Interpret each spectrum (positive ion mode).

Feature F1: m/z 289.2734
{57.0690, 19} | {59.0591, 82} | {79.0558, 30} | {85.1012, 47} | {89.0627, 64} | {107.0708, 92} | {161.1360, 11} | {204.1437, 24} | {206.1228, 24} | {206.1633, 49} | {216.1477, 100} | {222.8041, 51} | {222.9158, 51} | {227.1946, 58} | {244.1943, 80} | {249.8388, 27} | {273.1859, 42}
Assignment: Small ions: 107.0708 C4H11O3+, 85.1012 C6H13+, 57.0690 C4H9+. No formula scored well. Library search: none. tR 142 s.

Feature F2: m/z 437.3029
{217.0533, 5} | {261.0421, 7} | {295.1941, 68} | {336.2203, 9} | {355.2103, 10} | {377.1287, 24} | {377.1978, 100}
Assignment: Tentative composition C27H42NaO3+. This ion alone may not settle the call. tR 138 s.

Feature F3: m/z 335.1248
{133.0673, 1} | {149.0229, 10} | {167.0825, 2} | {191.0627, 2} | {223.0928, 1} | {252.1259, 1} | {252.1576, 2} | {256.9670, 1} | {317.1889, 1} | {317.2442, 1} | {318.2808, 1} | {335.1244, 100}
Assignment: [M+Na]+ of C19H20O4; probably Benzyl butyl phthalate, CCCCOC(=O)c1ccccc1C(=O)OCc1ccccc1 or a near isomer. This ion alone may not settle the call. Confidence 0.76. tR 143 s.
Peak formulas, by exact mass: 149.0229: C8H5O3+; 335.1244: C19H20NaO4+ precursor

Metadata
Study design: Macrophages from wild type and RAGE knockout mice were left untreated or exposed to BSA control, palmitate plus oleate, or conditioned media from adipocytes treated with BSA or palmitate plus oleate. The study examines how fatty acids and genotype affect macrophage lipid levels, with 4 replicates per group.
Run type: pooled QC
Method: QTOF positive mode
Project: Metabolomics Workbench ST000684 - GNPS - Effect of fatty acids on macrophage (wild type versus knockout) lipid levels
